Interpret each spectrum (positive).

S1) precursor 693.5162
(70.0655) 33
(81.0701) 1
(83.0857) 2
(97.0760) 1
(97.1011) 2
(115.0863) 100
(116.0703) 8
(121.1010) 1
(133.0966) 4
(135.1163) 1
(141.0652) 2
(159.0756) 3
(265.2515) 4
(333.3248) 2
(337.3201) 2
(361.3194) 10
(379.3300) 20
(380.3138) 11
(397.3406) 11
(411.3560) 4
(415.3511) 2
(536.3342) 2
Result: Small ions: 116.0703 C5H10NO2+, 115.0863 C5H11N2O+, 70.0655 C4H8N+. Often a marker: 70.0655 (proline immonium); isomers are possible. Ranked ion formulas (unconfirmed): C43H69N2O5+, score 0.30. tR 1470 s.

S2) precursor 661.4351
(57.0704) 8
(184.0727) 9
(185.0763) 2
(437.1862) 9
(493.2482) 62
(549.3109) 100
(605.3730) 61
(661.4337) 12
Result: Ranked ion formulas (unconfirmed): C42H62O4P+, score 0.54. Top candidate: [M+H]+ of C42H61O4P. Assuming C42H62O4P+: fragment formulas: 605.3730 C38H54O4P+, 549.3109 C34H46O4P+, 493.2482 C30H38O4P+, 437.1862 C26H30O4P+, 57.0704 C4H9+. tR 1486 s.

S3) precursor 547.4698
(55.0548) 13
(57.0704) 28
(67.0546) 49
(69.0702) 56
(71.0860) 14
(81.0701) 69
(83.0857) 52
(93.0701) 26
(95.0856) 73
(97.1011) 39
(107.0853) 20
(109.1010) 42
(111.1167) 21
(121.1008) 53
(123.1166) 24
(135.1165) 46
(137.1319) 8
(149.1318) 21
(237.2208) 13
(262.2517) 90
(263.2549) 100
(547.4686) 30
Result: Small ions: 149.1318 C11H17+, 137.1319 C10H17+, 135.1165 C10H15+, 123.1166 C9H15+, 121.1008 C9H13+, 111.1167 C8H15+, 109.1010 C8H13+, 107.0853 C8H11+, 97.1011 C7H13+, 95.0856 C7H11+, 93.0701 C7H9+, 83.0857 C6H11+, 81.0701 C6H9+, 71.0860 C5H11+, 69.0702 C5H9+, 67.0546 C5H7+, 57.0704 C4H9+, 55.0548 C4H7+. tR 1486 s.

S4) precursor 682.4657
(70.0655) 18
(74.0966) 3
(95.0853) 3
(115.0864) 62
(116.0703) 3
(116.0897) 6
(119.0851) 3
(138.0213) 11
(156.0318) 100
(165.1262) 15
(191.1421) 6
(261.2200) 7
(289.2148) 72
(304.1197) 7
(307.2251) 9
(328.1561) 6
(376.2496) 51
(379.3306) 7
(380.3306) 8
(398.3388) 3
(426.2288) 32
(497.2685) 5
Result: Small ions: 115.0864 C5H11N2O+, 70.0655 C4H8N+. Often a marker: 70.0655 (proline immonium); isomers are possible. tR 1489 s.

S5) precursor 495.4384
(55.0548) 5 "C4H7+"
(57.0704) 60 "C4H9+"
(67.0546) 22 "C5H7+"
(69.0702) 25 "C5H9+"
(71.0859) 32 "C5H11+"
(81.0700) 42 "C6H9+"
(83.0858) 39 "C6H11+"
(85.1012) 26 "C6H13+"
(95.0855) 53 "C7H11+"
(97.1012) 32 "C7H13+"
(109.1009) 52 "C8H13+"
(111.1168) 12 "C8H15+"
(119.0851) 11 "C9H11+"
(123.1164) 20 "C9H15+"
(137.1319) 7 "C10H17+"
(151.1473) 4
(211.0991) 3
(327.0760) 45
(383.1387) 100
(439.2010) 85
(439.6835) 3
(495.4399) 32 "precursor"
Result: Best ion formula, uncertain: C31H59O4+. Possibly formed in the source. Confidence 0.82. tR 1497 s.

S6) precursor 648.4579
(58.0657) 21 "C3H8N+"
(67.0547) 9 "C5H7+"
(69.0702) 7 "C5H9+"
(81.0701) 13 "C6H9+"
(83.0857) 6 "C6H11+"
(85.0649) 5 "C5H9O+"
(95.0855) 13 "C7H11+"
(97.1012) 6 "C7H13+"
(109.1010) 20 "C8H13+"
(121.1008) 5 "C9H13+"
(123.1162) 5 "C9H15+"
(155.1062) 5 "C9H15O2+"
(173.1162) 7 "C9H17O3+"
(184.0725) 55 "C5H15NO4P+"
(454.3867) 18 "C27H52NO4+ (loss of C7H15O4P)"
(479.2680) 5
(480.2725) 11 "C22H43NO8P+ (loss of C12H24)"
(493.3862) 55 "C30H53O5+ (loss of C4H14NO3P)"
(507.4454) 6
(535.3315) 22
(536.3345) 100 "C26H51NO8P+ (loss of C8H16)"
(592.3957) 12 "C30H59NO8P+ (loss of C4H8)"
Result: Best ion formula, uncertain: C34H67NO8P+. This scan alone may not settle the call. Confidence 0.56. tR 1510 s.

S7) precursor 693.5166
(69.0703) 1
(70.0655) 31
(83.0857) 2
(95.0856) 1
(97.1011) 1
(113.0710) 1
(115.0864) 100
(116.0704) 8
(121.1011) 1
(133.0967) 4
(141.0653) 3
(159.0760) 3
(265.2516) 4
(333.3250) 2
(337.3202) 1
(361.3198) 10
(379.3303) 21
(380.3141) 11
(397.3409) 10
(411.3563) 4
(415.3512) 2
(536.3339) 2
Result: Small ions: 116.0704 C5H10NO2+, 115.0864 C5H11N2O+, 70.0655 C4H8N+. Often a marker: 70.0655 (proline immonium); isomers are possible. Ranked ion formulas (unconfirmed): C43H69N2O5+, score 0.32. tR 1512 s.

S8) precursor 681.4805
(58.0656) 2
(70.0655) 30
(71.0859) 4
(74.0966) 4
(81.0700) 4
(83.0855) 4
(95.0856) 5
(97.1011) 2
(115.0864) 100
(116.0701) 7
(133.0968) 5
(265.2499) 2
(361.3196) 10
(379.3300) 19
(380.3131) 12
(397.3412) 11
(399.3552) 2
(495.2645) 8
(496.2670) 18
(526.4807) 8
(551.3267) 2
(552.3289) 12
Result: Small ions: 116.0701 C5H10NO2+, 115.0864 C5H11N2O+, 95.0856 C7H11+, 70.0655 C4H8N+. Often a marker: 70.0655 (proline immonium); isomers are possible. tR 1517 s.

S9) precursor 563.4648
(55.0548) 13 "C4H7+"
(57.0370) 11
(57.0703) 17 "C4H9+"
(67.0547) 21 "C5H7+"
(69.0701) 26 "C5H9+"
(71.0859) 15 "C5H11+"
(81.0701) 54 "C6H9+"
(83.0859) 24 "C6H11+"
(85.1014) 13 "C6H13+"
(95.0857) 100 "C7H11+"
(97.1011) 25 "C7H13+"
(107.0850) 16 "C8H11+"
(109.1011) 46 "C8H13+"
(121.1012) 17 "C9H13+"
(123.1168) 25 "C9H15+"
(135.1162) 49 "C10H15+"
(298.8564) 12
(471.4125) 20
(489.4262) 15
(505.6563) 15
Result: Best ion formula, uncertain: C35H63O5+. tR 1517 s.

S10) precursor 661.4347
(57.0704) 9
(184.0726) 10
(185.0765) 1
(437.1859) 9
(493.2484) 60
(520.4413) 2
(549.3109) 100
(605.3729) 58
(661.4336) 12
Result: Precursor loses C4H8 to 605.3729. Ranked ion formulas (unconfirmed): C42H62O4P+, score 0.54. Top candidate: [M+H]+ of C42H61O4P. Assuming C42H62O4P+: peaks explained: 605.3729 C38H54O4P+, 549.3109 C34H46O4P+, 493.2484 C30H38O4P+, 437.1859 C26H30O4P+, 57.0704 C4H9+. tR 1530 s.

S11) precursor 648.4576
(58.0657) 23 "C3H8N+"
(67.0546) 9 "C5H7+"
(69.0703) 4 "C5H9+"
(81.0701) 13 "C6H9+"
(83.0857) 7 "C6H11+"
(95.0856) 13 "C7H11+"
(97.1013) 6 "C7H13+"
(109.1011) 19 "C8H13+"
(121.1008) 5 "C9H13+"
(123.1162) 4 "C9H15+"
(135.1162) 5 "C10H15+"
(173.1166) 8 "C9H17O3+"
(184.0726) 59 "C5H15NO4P+"
(237.2194) 4
(454.3874) 14 "C27H52NO4+ (loss of C7H15O4P)"
(479.2698) 4
(480.2730) 9 "C22H43NO8P+ (loss of C12H24)"
(493.3864) 48 "C30H53O5+ (loss of C4H14NO3P)"
(507.4423) 6
(535.3314) 22
(536.3348) 100 "C26H51NO8P+ (loss of C8H16)"
(592.3971) 13 "C30H59NO8P+ (loss of C4H8)"
Result: Best ion formula, uncertain: C34H67NO8P+. This scan alone may not settle the call. Confidence 0.79. tR 1532 s.

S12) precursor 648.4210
(58.0657) 17 "C3H8N+"
(67.0547) 8 "C5H7+"
(69.0702) 5 "C5H9+"
(81.0701) 11 "C6H9+"
(83.0856) 6 "C6H11+"
(95.0855) 12 "C7H11+"
(97.1012) 5 "C7H13+"
(109.1009) 18 "C8H13+"
(121.1009) 4
(123.1168) 4 "C9H15+"
(147.1158) 4
(165.1270) 3
(173.1167) 6 "C9H17O3+"
(184.0726) 54 "C5H15NO4P+"
(237.2204) 4
(454.3876) 16 "C27H52NO4+ (loss of C6H11O5P)"
(480.2751) 9
(493.3863) 47 "C30H53O5+ (loss of C3H10NO4P)"
(507.4434) 7
(535.3316) 26
(536.3348) 100 "C26H51NO8P+ (loss of C7H12O)"
(592.3969) 12 "C30H59NO8P+ (loss of C3H4O)"
Result: Likely formula C33H62NO9P ([M+H]+, ion C33H63NO9P+). Confidence 0.75. tR 1534 s.
Possible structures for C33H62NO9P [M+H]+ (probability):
  CCCCCCCCC=CCCCCCCCC(=O)OCC(COP(=O)(O)OCCNC)OC(=O)CCCCCCCC=O (in silico), p=18%
  none of these, p=82%

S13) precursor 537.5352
(50.9676) 1
(57.0705) 3
(69.0706) 2
(71.0860) 2
(81.0704) 2
(83.0861) 2
(85.1017) 2
(95.0856) 2
(109.1008) 5 "C8H13+"
(116.8669) 2
(237.2201) 2
(238.2257) 2
(254.2486) 3
(277.1548) 2
(281.2945) 25 "C18H37N2+"
(282.2786) 100 "C18H36NO+"
(283.9934) 2
(299.3051) 25 "C18H39N2O+"
(310.3105) 3
(435.2796) 3
(481.2745) 4
Result: [M+H]+ of C34H68N2O2; probably N-[2-(hexadecanoylamino)ethyl]hexadecanamide, CCCCCCCCCCCCCCCC(=O)NCCNC(=O)CCCCCCCCCCCCCCC or a near isomer. Class: Fatty Acyls. Confidence 0.71. tR 1540 s.
Possible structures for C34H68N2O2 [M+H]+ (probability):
  N-[2-(hexadecanoylamino)ethyl]hexadecanamide, CCCCCCCCCCCCCCCC(=O)NCCNC(=O)CCCCCCCCCCCCCCC, p=71%
  2-hexyl-N-[2-(2-hexyldecanoylamino)ethyl]decanamide, CCCCCCCCC(CCCCCC)C(=O)NCCNC(=O)C(CCCCCC)CCCCCCCC, p=4%
  none of these, p=25%

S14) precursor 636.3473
(54.0160) 2
(56.0499) 5 "C3H6N+"
(67.8919) 4
(71.0494) 3
(81.0701) 2
(83.0858) 3
(86.0964) 3
(95.0855) 5 "C7H11+"
(99.0440) 5 "C5H7O2+"
(104.0705) 70 "C4H10NO2+"
(145.0602) 17
(173.0801) 20 "C8H13O4+"
(183.8037) 2
(184.0725) 100 "C5H15NO4P+"
(261.8249) 2
(310.3083) 4
(310.8680) 2
(435.3084) 10 "C26H43O5+"
(487.7706) 3
(495.4436) 3
(544.7298) 2
(550.1456) 2
Result: Best ion formula, uncertain: C30H55NO11P+. Confidence 0.51. tR 1541 s.
Possible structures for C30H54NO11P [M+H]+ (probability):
  CCCCCC(O)C=CC1C(=O)CC(O)C1CCCCCCC(=O)OC(COC(C)=O)COP(=O)([O-])OCC[N+](C)(C)C, p=5%
  CCCCCC(O)C=CC1C(O)CC(=O)C1CCCCCCC(=O)OC(COC(C)=O)COP(=O)([O-])OCC[N+](C)(C)C, p=3%
  CCCCCC(O)C=CC1C(=O)CC(O)C1CCCCCCC(=O)OCC(COP(=O)([O-])OCC[N+](C)(C)C)OC(C)=O, p=3%
  none of these, p=89%

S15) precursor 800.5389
(56.0500) 12 "C3H6N+"
(67.0547) 9 "C5H7+"
(69.0702) 6 "C5H9+"
(81.0701) 16 "C6H9+"
(83.0856) 6 "C6H11+"
(93.0701) 6 "C7H9+"
(95.0855) 19 "C7H11+"
(97.0649) 9 "C6H9O+"
(97.1013) 6 "C7H13+"
(104.0705) 100 "C4H10NO2+"
(107.0855) 3
(109.1010) 11 "C8H13+"
(121.1007) 6 "C9H13+"
(123.1164) 11 "C9H15+"
(129.0543) 5 "C6H9O3+"
(161.1318) 9 "C12H17+"
(175.1474) 3
(184.0725) 45
(245.2247) 11
(337.2723) 26 "C21H37O3+"
(546.4106) 5 "C31H57NNaO5+"
(599.5003) 14
Result: Best ion formula, uncertain: C41H80NNaO10P+. This ion alone may not settle the call. Confidence 0.77. tR 1542 s.

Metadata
Sample origin: Limimaricola aestuariicola
Acquired on: Q Exactive Plus
Study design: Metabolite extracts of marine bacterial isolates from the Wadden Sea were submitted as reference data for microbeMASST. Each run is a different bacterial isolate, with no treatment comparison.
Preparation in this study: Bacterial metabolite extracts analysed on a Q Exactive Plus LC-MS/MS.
Material: bacterial metabolite extract
Setting: Wadden Sea isolate
Dataset: microbeMASST submission MPI Bremen
Keywords: Bacteria, Metabolite extract
Repository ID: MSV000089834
